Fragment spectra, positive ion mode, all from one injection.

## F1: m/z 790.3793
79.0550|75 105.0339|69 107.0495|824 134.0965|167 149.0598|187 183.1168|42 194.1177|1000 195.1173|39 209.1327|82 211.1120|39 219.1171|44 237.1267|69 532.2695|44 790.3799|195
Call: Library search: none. Formula: undetermined. Fragments with one fitting formula: 134.0965 C9H12N+, 107.0495 C7H7O+. Collision energy 27.5.

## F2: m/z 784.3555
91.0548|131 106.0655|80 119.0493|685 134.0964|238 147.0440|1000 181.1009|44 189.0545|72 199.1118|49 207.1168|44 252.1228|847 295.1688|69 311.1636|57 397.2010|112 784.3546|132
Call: Ion C41H54NO14+, likely [M+H]+ of C41H53NO14; structure open. Collision energy 27.5.
Assigned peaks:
784.3546 precursor
397.2010 C24H29O5+
311.1636 C20H23O3+
295.1688 C20H23O2+
252.1228 C13H18NO4+
207.1168 C16H15+
199.1118 C14H15O+
189.0545 C11H9O3+
181.1009 C14H13+
147.0440 C9H7O2+
134.0964 C9H12N+
119.0493 C8H7O+
106.0655 C7H8N+
91.0548 C7H7+

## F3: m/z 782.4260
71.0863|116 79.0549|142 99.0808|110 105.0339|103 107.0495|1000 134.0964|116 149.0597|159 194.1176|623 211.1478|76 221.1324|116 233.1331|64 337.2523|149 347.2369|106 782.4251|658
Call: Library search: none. Formula: undetermined. Fragments with one fitting formula: 134.0964 C9H12N+, 107.0495 C7H7O+, 99.0808 C6H11O+. Collision energy 27.5.

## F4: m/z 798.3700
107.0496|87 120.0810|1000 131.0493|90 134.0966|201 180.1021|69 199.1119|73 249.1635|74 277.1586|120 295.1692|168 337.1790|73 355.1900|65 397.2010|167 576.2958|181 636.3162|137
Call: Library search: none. Formula: undetermined. Mass differences fit C6H10O5 to 636.3162. Fragments with one fitting formula: 134.0966 C9H12N+, 120.0810 C8H10N+, 107.0496 C7H7O+. Commonly read as 120.0810 (phenylalanine immonium), though other structures fit. Collision energy 27.5.

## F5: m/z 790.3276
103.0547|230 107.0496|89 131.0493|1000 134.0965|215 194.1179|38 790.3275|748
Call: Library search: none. Formula: undetermined. Fragments with one fitting formula: 134.0965 C9H12N+, 107.0496 C7H7O+, 103.0547 C8H7+. Collision energy 27.5.

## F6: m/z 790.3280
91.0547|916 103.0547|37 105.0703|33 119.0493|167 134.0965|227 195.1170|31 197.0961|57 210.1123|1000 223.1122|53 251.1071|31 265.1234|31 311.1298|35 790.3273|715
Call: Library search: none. Formula: undetermined. Fragments with one fitting formula: 134.0965 C9H12N+, 91.0547 C7H7+. Commonly read as 91.0547 (benzyl or tropylium), though other structures fit. Collision energy 27.5.

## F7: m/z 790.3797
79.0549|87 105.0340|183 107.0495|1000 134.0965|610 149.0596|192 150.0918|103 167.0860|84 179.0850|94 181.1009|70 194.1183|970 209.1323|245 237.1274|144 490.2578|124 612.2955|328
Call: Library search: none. Formula: undetermined. Fragments with one fitting formula: 167.0860 C13H11+, 150.0918 C9H12NO+, 134.0965 C9H12N+, 107.0495 C7H7O+. Collision energy 27.5.

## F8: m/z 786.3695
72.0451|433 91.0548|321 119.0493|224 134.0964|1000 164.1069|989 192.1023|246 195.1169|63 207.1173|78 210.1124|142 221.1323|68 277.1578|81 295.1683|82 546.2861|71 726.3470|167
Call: Tentative composition C41H56NO14+. Collision energy 27.5.
Assigned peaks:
726.3470 C39H52NO12+ (loss of C2H4O2)
546.2861 C33H40NO6+
221.1323 C17H17+
210.1124 C11H16NO3+
207.1173 C16H15+
195.1169 C15H15+
192.1023 C11H14NO2+
164.1069 C10H14NO+
134.0964 C9H12N+
119.0493 C8H7O+
91.0548 C7H7+
72.0451 C3H6NO+
Possible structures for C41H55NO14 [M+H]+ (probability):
C=C1C(OC(=O)C(O)C(c2ccccc2)N(C)C)CC(OC(C)=O)C2(C)C(OC(C)=O)C(OC(C)=O)C3(O)C(C)=C(OC(C)=O)CC(C(OC(C)=O)C12)C3(C)C 0.14
C=C1C(OC(=O)C(O)C(c2ccccc2)N(C)C)CC(OC(C)=O)C2(C)C(OC(C)=O)C(OC(C)=O)C3=C(C)C(OC(C)=O)CC(O)(C(OC(C)=O)C12)C3(C)C 0.06
none of these 0.80

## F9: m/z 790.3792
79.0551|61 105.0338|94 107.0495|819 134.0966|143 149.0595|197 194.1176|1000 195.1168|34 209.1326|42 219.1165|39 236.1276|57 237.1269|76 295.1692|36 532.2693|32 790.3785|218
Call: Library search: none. Formula: undetermined. Fragments with one fitting formula: 134.0966 C9H12N+, 107.0495 C7H7O+. Collision energy 27.5.

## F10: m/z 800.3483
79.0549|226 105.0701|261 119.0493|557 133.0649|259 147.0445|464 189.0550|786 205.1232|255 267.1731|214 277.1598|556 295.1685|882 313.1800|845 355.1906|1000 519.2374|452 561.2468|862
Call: Tentative composition C41H54NO15+. Collision energy 27.5.
Assigned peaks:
519.2374 C31H35O7+
355.1906 C22H27O4+
313.1800 C20H25O3+
295.1685 C20H23O2+
277.1598 C20H21O+
205.1232 C13H17O2+
189.0550 C11H9O3+
147.0445 C9H7O2+
133.0649 C9H9O+
119.0493 C8H7O+
105.0701 C8H9+
79.0549 C6H7+

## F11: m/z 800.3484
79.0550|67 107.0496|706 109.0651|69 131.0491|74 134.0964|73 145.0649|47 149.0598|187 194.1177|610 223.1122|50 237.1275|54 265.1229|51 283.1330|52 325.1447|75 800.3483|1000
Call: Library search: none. Formula: undetermined. Fragments with one fitting formula: 134.0964 C9H12N+, 109.0651 C7H9O+, 107.0496 C7H7O+. Collision energy 27.5.

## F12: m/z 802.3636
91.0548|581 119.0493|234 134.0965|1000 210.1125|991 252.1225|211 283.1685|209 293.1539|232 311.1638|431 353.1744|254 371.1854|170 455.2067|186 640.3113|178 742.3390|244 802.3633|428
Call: Ion C41H56NO15+, likely [M+H]+ of C41H55NO15; structure open. Collision energy 27.5.
Assigned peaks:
802.3633 precursor
640.3113 C35H46NO10+ (loss of C6H10O5)
455.2067 C26H31O7+
371.1854 C22H27O5+
353.1744 C22H25O4+
311.1638 C20H23O3+
293.1539 C20H21O2+
283.1685 C19H23O2+
252.1225 C13H18NO4+
210.1125 C11H16NO3+
134.0965 C9H12N+
119.0493 C8H7O+
91.0548 C7H7+

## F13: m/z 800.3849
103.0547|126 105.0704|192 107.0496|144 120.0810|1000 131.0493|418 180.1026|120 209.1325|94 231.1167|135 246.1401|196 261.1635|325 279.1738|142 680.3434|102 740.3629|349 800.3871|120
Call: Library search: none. Formula: undetermined. Mass differences fit C2H4O2 to 740.3629. Fragments with one fitting formula: 120.0810 C8H10N+, 107.0496 C7H7O+, 105.0704 C8H9+, 103.0547 C8H7+. Commonly read as 120.0810 (phenylalanine immonium), though other structures fit. Collision energy 27.5.

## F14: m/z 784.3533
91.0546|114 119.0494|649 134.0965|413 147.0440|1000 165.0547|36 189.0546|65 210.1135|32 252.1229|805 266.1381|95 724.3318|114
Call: Ion C41H54NO14+, likely [M+H]+ of C41H53NO14; structure open. Class: Prenol lipids. Collision energy 27.5.
Assigned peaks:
724.3318 C39H50NO12+ (loss of C2H4O2)
266.1381 C14H20NO4+
252.1229 C13H18NO4+
189.0546 C11H9O3+
147.0440 C9H7O2+
134.0965 C9H12N+
119.0494 C8H7O+
91.0546 C7H7+

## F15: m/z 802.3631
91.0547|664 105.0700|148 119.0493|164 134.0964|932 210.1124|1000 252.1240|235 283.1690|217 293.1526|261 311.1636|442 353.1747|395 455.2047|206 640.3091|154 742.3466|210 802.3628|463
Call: Ion C41H56NO15+, likely [M+H]+ of C41H55NO15; structure open. Collision energy 27.5.
Assigned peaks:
802.3628 precursor
640.3091 C32H48O13+•
353.1747 C22H25O4+
311.1636 C20H23O3+
283.1690 C19H23O2+
252.1240 C13H18NO4+
210.1124 C11H16NO3+
134.0964 C9H12N+
119.0493 C8H7O+
105.0700 C8H9+
91.0547 C7H7+

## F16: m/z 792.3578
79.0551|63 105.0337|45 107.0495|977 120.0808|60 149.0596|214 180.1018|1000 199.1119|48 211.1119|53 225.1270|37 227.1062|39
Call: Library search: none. Formula: undetermined. Fragments with one fitting formula: 120.0808 C8H10N+, 107.0495 C7H7O+. Collision energy 27.5.

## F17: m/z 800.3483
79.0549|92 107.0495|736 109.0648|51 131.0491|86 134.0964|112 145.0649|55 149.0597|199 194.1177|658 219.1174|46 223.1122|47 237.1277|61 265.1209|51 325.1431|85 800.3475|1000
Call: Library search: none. Formula: undetermined. Fragments with one fitting formula: 134.0964 C9H12N+, 109.0648 C7H9O+, 107.0495 C7H7O+. Collision energy 27.5.

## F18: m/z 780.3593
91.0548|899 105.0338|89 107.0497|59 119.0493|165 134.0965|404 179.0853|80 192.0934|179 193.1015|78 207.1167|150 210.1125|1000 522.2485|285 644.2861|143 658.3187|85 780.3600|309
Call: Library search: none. Formula: undetermined. Fragments with one fitting formula: 134.0965 C9H12N+, 107.0497 C7H7O+. Collision energy 27.5.

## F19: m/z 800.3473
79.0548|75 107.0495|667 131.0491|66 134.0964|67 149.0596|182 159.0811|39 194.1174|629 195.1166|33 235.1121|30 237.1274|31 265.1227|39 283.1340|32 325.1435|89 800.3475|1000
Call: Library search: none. Formula: undetermined. Fragments with one fitting formula: 134.0964 C9H12N+, 107.0495 C7H7O+. Collision energy 27.5.

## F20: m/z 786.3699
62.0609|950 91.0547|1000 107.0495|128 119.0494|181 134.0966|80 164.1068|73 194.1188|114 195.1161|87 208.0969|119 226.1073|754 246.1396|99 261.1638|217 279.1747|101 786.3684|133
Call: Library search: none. Formula: undetermined. Fragments with one fitting formula: 164.1068 C10H14NO+, 134.0966 C9H12N+, 107.0495 C7H7O+, 91.0547 C7H7+. Commonly read as 91.0547 (benzyl or tropylium), though other structures fit. Collision energy 27.5.

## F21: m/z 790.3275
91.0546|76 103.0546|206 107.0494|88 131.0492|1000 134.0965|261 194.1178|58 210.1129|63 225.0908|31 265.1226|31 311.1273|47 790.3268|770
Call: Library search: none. Formula: undetermined. Fragments with one fitting formula: 134.0965 C9H12N+, 107.0494 C7H7O+, 103.0546 C8H7+, 91.0546 C7H7+. Collision energy 27.5.

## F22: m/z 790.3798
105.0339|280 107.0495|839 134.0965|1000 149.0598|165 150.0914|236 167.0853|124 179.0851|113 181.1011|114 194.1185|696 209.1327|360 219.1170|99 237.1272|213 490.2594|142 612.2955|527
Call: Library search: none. Formula: undetermined. Fragments with one fitting formula: 150.0914 C9H12NO+, 134.0965 C9H12N+, 107.0495 C7H7O+. Collision energy 27.5.

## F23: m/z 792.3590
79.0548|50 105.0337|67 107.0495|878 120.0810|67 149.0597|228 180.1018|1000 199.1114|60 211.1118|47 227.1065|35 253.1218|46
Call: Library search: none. Formula: undetermined. Fragments with one fitting formula: 120.0810 C8H10N+, 107.0495 C7H7O+. Collision energy 27.5.

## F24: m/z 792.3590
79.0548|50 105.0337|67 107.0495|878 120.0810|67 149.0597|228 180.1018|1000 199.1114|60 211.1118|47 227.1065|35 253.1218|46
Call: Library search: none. Formula: undetermined. Fragments with one fitting formula: 120.0810 C8H10N+, 107.0495 C7H7O+. Collision energy 27.5.

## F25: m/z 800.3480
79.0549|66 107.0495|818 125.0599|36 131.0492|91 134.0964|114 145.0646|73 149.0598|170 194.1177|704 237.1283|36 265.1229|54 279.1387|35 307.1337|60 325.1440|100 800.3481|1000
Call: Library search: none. Formula: undetermined. Fragments with one fitting formula: 145.0646 C10H9O+, 134.0964 C9H12N+, 107.0495 C7H7O+. Collision energy 27.5.

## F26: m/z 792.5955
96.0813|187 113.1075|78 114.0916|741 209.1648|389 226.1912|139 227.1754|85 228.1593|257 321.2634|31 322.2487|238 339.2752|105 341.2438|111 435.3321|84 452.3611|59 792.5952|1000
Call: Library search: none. Formula: undetermined. Fragments with one fitting formula: 114.0916 C6H12NO+, 113.1075 C6H13N2+, 96.0813 C6H10N+. Collision energy 27.5.

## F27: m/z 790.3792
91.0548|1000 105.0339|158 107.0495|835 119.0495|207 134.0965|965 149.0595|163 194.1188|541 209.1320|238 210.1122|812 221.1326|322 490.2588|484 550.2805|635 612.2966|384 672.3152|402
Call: Tentative composition C44H56NO12+. Collision energy 27.5.
Assigned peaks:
612.2966 C37H42NO7+ (loss of C7H14O5)
550.2805 C32H40NO7+
490.2588 C30H36NO5+
221.1326 C17H17+
210.1122 C11H16NO3+
209.1320 C16H17+
149.0595 C9H9O2+
134.0965 C9H12N+
119.0495 C8H7O+
107.0495 C7H7O+
105.0339 C7H5O+
91.0548 C7H7+

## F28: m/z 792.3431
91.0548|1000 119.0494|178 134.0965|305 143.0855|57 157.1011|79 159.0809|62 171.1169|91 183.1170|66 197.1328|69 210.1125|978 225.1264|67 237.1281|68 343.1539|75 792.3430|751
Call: Ion C39H54NO16+, likely [M+H]+ of C39H53NO16; structure open. Collision energy 27.5.
Assigned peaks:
792.3430 precursor
343.1539 C20H23O5+
237.1281 C17H17O+
210.1125 C11H16NO3+
197.1328 C15H17+
183.1170 C14H15+
171.1169 C13H15+
159.0809 C11H11O+
157.1011 C12H13+
143.0855 C11H11+
134.0965 C9H12N+
119.0494 C8H7O+
91.0548 C7H7+

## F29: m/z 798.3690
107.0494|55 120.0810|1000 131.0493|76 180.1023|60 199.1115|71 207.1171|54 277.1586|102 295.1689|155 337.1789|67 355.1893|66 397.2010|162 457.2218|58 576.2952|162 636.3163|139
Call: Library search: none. Formula: undetermined. Mass differences fit C6H10O5 to 636.3163. Fragments with one fitting formula: 120.0810 C8H10N+, 107.0494 C7H7O+. Commonly read as 120.0810 (phenylalanine immonium), though other structures fit. Collision energy 27.5.

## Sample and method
Source given for the study: Taxus wallichiana var. chinensis
Mass spectrometer: Q Exactive
Data set: Reference metabolome of Taxus wallichiana var. chinensis, several tissues, redundant spectra removed
